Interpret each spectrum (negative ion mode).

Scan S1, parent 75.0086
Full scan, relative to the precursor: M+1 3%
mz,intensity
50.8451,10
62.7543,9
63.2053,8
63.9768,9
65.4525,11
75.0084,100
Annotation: The ion is C2H3O3-. This scan alone may not settle the call. RT = 158 s CE 35.

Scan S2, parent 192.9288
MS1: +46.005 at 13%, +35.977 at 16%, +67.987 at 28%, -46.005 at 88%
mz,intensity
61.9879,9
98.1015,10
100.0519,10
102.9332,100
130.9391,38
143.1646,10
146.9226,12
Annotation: Reads as inorganic or metal-containing ion. RT = 159 s CE 35.

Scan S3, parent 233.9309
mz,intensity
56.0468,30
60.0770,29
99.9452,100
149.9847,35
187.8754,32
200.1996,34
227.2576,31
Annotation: Reads as inorganic or metal-containing ion. This scan alone may not settle the call. RT = 160 s CE 35.

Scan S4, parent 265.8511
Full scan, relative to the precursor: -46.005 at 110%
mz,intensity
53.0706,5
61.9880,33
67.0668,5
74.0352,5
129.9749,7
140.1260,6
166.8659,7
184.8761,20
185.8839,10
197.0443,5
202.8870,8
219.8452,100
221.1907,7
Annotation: Reads as inorganic or metal-containing ion. RT = 162 s CE 35.

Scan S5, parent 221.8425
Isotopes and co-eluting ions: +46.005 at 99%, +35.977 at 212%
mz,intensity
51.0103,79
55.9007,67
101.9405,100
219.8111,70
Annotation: Reads as inorganic or metal-containing ion. RT = 162 s CE 35.

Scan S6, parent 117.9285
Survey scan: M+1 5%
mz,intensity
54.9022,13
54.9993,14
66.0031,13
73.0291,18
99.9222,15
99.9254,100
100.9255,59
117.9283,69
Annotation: Reads as inorganic or metal-containing ion. RT = 166 s CE 35.

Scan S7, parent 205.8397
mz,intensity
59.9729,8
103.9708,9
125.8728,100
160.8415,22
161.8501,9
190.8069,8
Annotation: Reads as inorganic or metal-containing ion. RT = 167 s CE 35.

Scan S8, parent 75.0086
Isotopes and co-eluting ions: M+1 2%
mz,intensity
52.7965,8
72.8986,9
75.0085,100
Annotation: Ion formula probably C2H3O3-. This scan alone may not settle the call. RT = 168 s CE 35.

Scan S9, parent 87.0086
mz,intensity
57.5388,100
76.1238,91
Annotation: The ion is C3H3O3-. May be an in-source fragment. Some main peaks are unassigned, so the spectrum may be mixed. RT = 170 s CE 35.

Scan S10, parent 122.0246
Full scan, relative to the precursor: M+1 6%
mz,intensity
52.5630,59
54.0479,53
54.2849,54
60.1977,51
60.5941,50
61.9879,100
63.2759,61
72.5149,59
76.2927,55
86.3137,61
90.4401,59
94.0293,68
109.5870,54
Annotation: Losses from the precursor: CO to 94.0293. Ion formula probably C6H4NO2-. This scan alone may not settle the call. Some main peaks are unassigned, so the spectrum may be mixed. RT = 171 s CE 35.

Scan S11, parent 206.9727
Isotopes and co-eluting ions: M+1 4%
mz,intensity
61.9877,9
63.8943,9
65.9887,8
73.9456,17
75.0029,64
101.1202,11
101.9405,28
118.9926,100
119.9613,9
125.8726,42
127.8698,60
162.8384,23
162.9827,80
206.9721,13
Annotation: Reads as inorganic or metal-containing ion. RT = 172 s CE 35.

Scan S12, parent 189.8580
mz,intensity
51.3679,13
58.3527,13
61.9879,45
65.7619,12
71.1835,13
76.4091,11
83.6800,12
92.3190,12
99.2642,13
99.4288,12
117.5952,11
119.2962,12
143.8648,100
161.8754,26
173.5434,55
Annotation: Reads as inorganic or metal-containing ion. This scan alone may not settle the call. RT = 173 s CE 35.

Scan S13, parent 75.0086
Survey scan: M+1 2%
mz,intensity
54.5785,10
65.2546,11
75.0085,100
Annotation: Ion formula probably C2H3O3-. This scan alone may not settle the call. RT = 174 s CE 35.

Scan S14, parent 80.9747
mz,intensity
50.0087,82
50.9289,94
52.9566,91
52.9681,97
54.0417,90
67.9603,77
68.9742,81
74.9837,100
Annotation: Reads as inorganic or metal-containing ion. RT = 174 s CE 35.

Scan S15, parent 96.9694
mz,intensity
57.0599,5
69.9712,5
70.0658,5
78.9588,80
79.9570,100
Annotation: Losses from the precursor: H2O to 78.9588. The spectrum may be mixed. RT = 174 s CE 35.

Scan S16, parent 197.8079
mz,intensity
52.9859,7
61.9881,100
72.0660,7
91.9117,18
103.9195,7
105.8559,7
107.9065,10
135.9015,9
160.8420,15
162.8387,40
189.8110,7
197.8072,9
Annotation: Reads as inorganic or metal-containing ion. This scan alone may not settle the call. The spectrum may be mixed. RT = 175 s CE 35.

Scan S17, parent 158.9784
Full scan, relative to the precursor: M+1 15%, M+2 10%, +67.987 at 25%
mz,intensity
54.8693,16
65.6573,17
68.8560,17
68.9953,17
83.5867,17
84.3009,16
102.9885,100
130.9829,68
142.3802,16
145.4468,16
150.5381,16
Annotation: Reads as magnesium adduct ion (MgC3H3O6-). This scan alone may not settle the call. RT = 175 s CE 35.

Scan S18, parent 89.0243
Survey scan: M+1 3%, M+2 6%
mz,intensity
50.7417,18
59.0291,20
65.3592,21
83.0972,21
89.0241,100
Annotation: Ion formula probably C3H5O3-. May be an in-source fragment. RT = 175 s CE 35.

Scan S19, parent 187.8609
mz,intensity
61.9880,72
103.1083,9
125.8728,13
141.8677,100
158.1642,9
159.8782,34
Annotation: Reads as inorganic or metal-containing ion. This scan alone may not settle the call. RT = 176 s CE 35.

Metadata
Sample origin: Vibrio cholerae
Mass spectrometer: Thermo Fusion Orbitrap
Run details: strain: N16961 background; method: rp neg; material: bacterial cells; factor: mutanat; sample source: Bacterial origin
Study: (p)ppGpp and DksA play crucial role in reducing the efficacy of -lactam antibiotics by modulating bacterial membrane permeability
